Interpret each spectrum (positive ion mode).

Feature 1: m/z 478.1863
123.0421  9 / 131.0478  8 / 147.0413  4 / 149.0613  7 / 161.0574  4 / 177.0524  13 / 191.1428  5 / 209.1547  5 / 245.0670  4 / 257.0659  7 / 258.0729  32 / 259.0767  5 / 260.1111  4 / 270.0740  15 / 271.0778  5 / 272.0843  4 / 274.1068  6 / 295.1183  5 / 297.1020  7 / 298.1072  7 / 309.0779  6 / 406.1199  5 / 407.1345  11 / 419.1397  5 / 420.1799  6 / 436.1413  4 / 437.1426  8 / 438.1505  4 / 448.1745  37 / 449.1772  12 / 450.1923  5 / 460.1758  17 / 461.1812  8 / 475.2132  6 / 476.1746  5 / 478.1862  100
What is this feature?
C27H28NO7+; most likely C27H27NO7 as [M+H]+. No structure assigned. This scan alone may not settle the call. Retention time: 3.6 min.
Assigned peaks: 147.0413 C9H7O2+; 161.0574 C10H9O2+; 177.0524 C10H9O3+; 191.1428 C13H19O+; 258.0729 C14H12NO4+; 260.1111 C11H18NO6+; 270.0740 C15H12NO4+; 274.1068 C15H16NO4+; 298.1072 C17H16NO4+; 406.1199 C23H20NO6+ loss of C4H8O; 419.1397 C25H23O6+ loss of C2H5NO; 420.1799 C25H26NO5+ loss of C2H2O2; 438.1505 C24H24NO7+ loss of C3H4; 448.1745 C26H26NO6+ loss of CH2O; 460.1758 C27H26NO6+ loss of H2O; 478.1862 C27H28NO7+ precursor

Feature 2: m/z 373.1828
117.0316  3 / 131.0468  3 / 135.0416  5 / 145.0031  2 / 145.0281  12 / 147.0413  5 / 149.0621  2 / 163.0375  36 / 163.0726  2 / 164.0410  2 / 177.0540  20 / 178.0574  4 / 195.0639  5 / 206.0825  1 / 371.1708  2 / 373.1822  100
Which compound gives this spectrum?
Tentative composition C16H30NaO8+. This ion alone may not settle the call. Retention time: 3.0 min.
Assigned peaks: 145.0281 C9H5O2+; 163.0375 C9H7O3+; 177.0540 C10H9O3+; 195.0639 C10H11O4+; 373.1822 C16H30NaO8+ precursor

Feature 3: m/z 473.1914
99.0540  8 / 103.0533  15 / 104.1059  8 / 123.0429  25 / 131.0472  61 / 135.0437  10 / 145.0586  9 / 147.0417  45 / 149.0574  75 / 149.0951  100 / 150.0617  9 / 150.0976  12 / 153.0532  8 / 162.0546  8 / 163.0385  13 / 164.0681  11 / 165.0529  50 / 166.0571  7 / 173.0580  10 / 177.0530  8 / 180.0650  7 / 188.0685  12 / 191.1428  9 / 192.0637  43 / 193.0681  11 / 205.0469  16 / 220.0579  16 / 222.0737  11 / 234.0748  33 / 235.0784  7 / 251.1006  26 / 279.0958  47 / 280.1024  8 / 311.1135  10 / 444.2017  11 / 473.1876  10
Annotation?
By mass alone: 104.1059 C5H14NO+. Retention time: 4.0 min.

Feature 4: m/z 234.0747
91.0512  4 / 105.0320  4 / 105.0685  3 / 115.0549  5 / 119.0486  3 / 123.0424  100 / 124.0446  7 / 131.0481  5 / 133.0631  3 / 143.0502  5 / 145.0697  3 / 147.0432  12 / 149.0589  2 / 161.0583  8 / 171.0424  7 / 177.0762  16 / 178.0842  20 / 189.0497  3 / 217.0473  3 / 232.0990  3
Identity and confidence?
Tentative composition C12H12NO4+. Retention time: 3.5 min.
Assigned peaks: 115.0549 C9H7+; 147.0432 C9H7O2+ loss of C3H5NO2; 161.0583 C10H9O2+ loss of C2H3NO2; 171.0424 C11H7O2+ loss of CH5NO2; 178.0842 C10H12NO2+ loss of C2O2

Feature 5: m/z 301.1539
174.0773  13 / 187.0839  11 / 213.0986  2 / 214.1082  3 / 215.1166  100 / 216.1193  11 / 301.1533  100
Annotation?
C17H21N2O3+; most likely C17H20N2O3 as [M+H]+. No structure assigned. Retention time: 3.6 min.
Assigned peaks: 187.0839 C11H11N2O+; 215.1166 C13H15N2O+ loss of C4H6O2; 301.1533 C17H21N2O3+ precursor

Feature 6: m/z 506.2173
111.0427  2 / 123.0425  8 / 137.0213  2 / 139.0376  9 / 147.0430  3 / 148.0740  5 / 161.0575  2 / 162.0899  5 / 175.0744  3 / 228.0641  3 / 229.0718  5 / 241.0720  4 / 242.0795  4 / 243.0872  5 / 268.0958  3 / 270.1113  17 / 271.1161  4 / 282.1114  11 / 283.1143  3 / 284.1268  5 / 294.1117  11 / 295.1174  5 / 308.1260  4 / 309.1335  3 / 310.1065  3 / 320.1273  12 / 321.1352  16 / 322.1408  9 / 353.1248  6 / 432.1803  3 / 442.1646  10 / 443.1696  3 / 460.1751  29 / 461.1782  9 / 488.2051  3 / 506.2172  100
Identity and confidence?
Tentative composition C29H32NO7+. Retention time: 4.1 min.
Assigned peaks: 111.0427 C6H7O2+; 137.0213 C7H5O3+; 139.0376 C7H7O3+; 147.0430 C9H7O2+; 148.0740 C9H10NO+; 161.0575 C10H9O2+; 162.0899 C10H12NO+; 175.0744 C11H11O2+; 228.0641 C13H10NO3+; 242.0795 C14H12NO3+; 268.0958 C16H14NO3+; 270.1113 C16H16NO3+; 282.1114 C17H16NO3+; 284.1268 C17H18NO3+; 294.1117 C18H16NO3+; 308.1260 C19H18NO3+; 310.1065 C18H16NO4+; 320.1273 C20H18NO3+; 322.1408 C20H20NO3+; 432.1803 C26H26NO5+ loss of C3H6O2; 442.1646 C27H24NO5+ loss of C2H8O2; 460.1751 C27H26NO6+ loss of C2H6O; 488.2051 C29H30NO6+ loss of H2O; 506.2172 C29H32NO7+ precursor

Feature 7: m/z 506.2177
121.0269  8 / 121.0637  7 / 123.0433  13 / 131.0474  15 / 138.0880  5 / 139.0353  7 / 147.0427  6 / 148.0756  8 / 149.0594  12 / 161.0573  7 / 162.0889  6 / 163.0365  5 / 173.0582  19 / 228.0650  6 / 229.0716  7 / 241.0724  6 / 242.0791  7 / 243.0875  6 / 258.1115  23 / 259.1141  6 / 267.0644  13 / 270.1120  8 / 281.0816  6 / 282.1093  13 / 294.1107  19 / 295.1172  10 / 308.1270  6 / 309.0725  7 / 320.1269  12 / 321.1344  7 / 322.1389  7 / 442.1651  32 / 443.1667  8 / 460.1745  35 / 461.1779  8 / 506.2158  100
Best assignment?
Neutral losses: C2H6O to 460.1745. Tentative formulas, best first: C26H36NO7S+ (score 0.21, explains 100%). Retention time: 4.0 min.

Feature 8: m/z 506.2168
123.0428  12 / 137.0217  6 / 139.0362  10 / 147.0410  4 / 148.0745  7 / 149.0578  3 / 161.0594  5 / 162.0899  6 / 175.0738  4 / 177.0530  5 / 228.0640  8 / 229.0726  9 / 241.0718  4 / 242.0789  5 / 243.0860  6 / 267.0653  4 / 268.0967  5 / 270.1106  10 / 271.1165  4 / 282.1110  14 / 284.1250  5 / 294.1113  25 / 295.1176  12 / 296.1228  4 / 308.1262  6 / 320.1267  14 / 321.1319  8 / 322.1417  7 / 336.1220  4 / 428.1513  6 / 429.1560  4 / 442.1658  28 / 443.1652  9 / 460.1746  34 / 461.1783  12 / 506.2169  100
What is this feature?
Tentative composition C29H32NO7+. Retention time: 4.0 min.
Assigned peaks: 137.0217 C7H5O3+; 139.0362 C7H7O3+; 147.0410 C9H7O2+; 148.0745 C9H10NO+; 149.0578 C9H9O2+; 161.0594 C10H9O2+; 162.0899 C10H12NO+; 175.0738 C11H11O2+; 177.0530 C10H9O3+; 228.0640 C13H10NO3+; 242.0789 C14H12NO3+; 268.0967 C16H14NO3+; 270.1106 C16H16NO3+; 282.1110 C17H16NO3+; 284.1250 C17H18NO3+; 294.1113 C18H16NO3+; 308.1262 C19H18NO3+; 320.1267 C20H18NO3+; 321.1319 C17H21O6+; 322.1417 C20H20NO3+; 336.1220 C20H18NO4+; 460.1746 C27H26NO6+ loss of C2H6O; 506.2169 C29H32NO7+ precursor

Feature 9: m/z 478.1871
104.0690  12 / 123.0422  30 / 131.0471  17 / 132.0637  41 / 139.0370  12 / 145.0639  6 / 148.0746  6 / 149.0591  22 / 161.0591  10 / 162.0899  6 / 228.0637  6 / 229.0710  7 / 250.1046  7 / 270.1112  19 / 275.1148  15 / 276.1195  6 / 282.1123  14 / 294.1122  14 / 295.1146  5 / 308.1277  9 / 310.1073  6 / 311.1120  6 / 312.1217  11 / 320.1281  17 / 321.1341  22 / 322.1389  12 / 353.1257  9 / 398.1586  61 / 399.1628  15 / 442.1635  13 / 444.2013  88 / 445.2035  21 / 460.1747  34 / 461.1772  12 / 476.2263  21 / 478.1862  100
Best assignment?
C27H28NO7+; most likely C27H27NO7 as [M+H]+. No structure assigned. This scan alone may not settle the call. Retention time: 3.8 min.
Assigned peaks: 104.0690 C4H10NO2+; 132.0637 C5H10NO3+; 139.0370 C7H7O3+; 145.0639 C10H9O+; 148.0746 C9H10NO+; 149.0591 C9H9O2+; 161.0591 C10H9O2+; 162.0899 C10H12NO+; 228.0637 C13H10NO3+; 250.1046 C13H16NO4+; 270.1112 C16H16NO3+; 282.1123 C17H16NO3+; 294.1122 C18H16NO3+; 308.1277 C19H18NO3+; 310.1073 C18H16NO4+; 312.1217 C18H18NO4+; 320.1281 C20H18NO3+; 322.1389 C20H20NO3+; 398.1586 C22H24NO6+ loss of C5H4O; 442.1635 C27H24NO5+ loss of 2 H2O; 460.1747 C27H26NO6+ loss of H2O; 478.1862 C27H28NO7+ precursor

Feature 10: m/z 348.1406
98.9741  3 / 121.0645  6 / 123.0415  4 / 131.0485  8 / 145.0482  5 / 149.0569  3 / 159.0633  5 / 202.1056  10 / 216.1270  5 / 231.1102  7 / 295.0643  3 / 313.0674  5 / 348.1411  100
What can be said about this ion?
Tentative composition C19H18N5O2+. This scan alone may not settle the call. Retention time: 3.7 min.
Assigned peaks: 121.0645 C8H9O+; 145.0482 C7H5N4+; 159.0633 C8H7N4+; 202.1056 C10H12N5+; 231.1102 C13H15N2O2+; 348.1411 C19H18N5O2+ precursor

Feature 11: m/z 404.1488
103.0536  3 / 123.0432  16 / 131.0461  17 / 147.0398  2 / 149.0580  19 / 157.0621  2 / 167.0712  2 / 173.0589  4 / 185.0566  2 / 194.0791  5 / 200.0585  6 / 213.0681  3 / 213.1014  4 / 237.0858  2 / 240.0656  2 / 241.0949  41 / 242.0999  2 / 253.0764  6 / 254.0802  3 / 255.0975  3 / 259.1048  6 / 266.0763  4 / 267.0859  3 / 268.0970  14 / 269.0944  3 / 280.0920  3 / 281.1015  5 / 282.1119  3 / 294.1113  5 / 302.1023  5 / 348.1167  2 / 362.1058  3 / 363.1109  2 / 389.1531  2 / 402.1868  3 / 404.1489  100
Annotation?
C24H22NO5+; most likely C24H21NO5 as [M+H]+. No structure assigned. This scan alone may not settle the call. Retention time: 4.1 min.
Assigned peaks: 103.0536 C8H7+; 149.0580 C9H9O2+; 157.0621 C11H9O+; 173.0589 C11H9O2+; 185.0566 C12H9O2+; 194.0791 C10H12NO3+; 213.0681 C17H9+; 237.0858 C16H13O2+; 240.0656 C14H10NO3+; 254.0802 C15H12NO3+; 255.0975 C16H15O3+; 266.0763 C16H12NO3+; 268.0970 C16H14NO3+; 269.0944 C20H13O+; 280.0920 C17H14NO3+; 282.1119 C17H16NO3+; 294.1113 C18H16NO3+; 302.1023 C16H16NO5+; 348.1167 C21H18NO4+ loss of C3H4O; 404.1489 C24H22NO5+ precursor

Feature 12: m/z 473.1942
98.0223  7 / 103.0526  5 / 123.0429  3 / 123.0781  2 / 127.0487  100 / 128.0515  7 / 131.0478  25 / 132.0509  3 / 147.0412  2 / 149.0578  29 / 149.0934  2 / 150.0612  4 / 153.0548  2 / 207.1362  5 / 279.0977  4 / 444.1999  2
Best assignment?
Tentative composition C22H33O11+. This scan alone may not settle the call. Much of the strong signal is not assigned to this ion. Retention time: 3.7 min.

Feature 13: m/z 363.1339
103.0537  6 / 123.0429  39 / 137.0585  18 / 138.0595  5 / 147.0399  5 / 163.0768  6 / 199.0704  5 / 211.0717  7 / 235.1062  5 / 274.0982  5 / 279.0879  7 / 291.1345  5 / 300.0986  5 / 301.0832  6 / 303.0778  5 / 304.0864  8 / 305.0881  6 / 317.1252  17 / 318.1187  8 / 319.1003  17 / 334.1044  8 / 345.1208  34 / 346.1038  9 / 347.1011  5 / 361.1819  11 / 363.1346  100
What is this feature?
Tentative composition C21H19N2O4+. Retention time: 3.9 min.
Assigned peaks: 103.0537 C8H7+; 137.0585 C8H9O2+; 147.0399 C4H7N2O4+; 199.0704 C8H11N2O4+; 211.0717 C14H11O2+; 279.0879 C20H11N2+ loss of CH8O4; 291.1345 C20H19O2+ loss of CN2O2; 300.0986 C20H14NO2+ loss of CH5NO2; 301.0832 C20H13O3+ loss of CH6N2O; 305.0881 C18H13N2O3+ loss of C3H6O; 317.1252 C20H17N2O2+ loss of CH2O2; 334.1044 C20H16NO4+ loss of CH3N; 345.1208 C21H17N2O3+ loss of H2O; 346.1038 C21H16NO4+ loss of NH3; 347.1011 C20H15N2O4+ loss of CH4

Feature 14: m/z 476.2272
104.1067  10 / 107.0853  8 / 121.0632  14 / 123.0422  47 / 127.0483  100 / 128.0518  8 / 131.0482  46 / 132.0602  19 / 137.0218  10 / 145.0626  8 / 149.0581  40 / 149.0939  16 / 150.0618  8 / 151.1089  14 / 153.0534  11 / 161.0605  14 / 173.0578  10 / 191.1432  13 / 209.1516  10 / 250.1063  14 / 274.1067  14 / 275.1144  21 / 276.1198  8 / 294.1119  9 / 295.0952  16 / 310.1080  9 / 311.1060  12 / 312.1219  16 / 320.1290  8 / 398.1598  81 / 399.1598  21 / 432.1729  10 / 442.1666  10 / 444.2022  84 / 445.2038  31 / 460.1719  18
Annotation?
Neutral losses: CH4O to 444.2022. By mass alone: 107.0853 C8H11+, 104.1067 C5H14NO+. Retention time: 3.8 min.

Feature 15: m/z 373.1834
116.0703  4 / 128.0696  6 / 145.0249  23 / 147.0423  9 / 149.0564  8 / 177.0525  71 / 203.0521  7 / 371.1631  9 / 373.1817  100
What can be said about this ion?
C16H30NaO8+; most likely C16H30O8 as [M+Na]+. No structure assigned. This scan alone may not settle the call. Retention time: 2.8 min.
Assigned peaks: 147.0423 C9H7O2+; 177.0525 C10H9O3+; 373.1817 C16H30NaO8+ precursor

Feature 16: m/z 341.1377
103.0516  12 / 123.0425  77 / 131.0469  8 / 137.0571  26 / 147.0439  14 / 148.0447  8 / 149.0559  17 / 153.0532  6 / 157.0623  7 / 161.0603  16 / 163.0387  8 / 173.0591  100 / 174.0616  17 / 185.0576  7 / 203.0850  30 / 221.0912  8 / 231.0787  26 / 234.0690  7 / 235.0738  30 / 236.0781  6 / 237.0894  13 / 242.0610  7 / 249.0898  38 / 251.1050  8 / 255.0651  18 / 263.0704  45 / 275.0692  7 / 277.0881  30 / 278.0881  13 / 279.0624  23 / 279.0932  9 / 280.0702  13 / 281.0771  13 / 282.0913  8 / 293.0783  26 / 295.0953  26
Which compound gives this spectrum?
Tentative composition C20H21O5+. Retention time: 4.0 min.
Assigned peaks: 103.0516 C8H7+; 137.0571 C8H9O2+; 147.0439 C9H7O2+; 153.0532 C8H9O3+; 157.0623 C11H9O+; 163.0387 C9H7O3+; 173.0591 C11H9O2+; 185.0576 C12H9O2+; 203.0850 C16H11+; 221.0912 C16H13O+; 231.0787 C17H11O+; 235.0738 C16H11O2+; 237.0894 C16H13O2+; 249.0898 C17H13O2+ loss of C3H8O3; 251.1050 C17H15O2+ loss of C3H6O3; 255.0651 C15H11O4+ loss of C5H10O; 263.0704 C17H11O3+ loss of C3H10O2; 275.0692 C18H11O3+ loss of C2H10O2; 279.0624 C17H11O4+ loss of C3H10O; 281.0771 C17H13O4+ loss of C3H8O; 293.0783 C18H13O4+ loss of C2H8O; 295.0953 C18H15O4+ loss of C2H6O

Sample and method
Source given for the study: food metagenome
Mass spectrometer: maXis
This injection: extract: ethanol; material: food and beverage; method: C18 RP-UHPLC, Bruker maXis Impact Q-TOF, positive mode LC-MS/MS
Title: Global Foodomics dataset 3500
Repository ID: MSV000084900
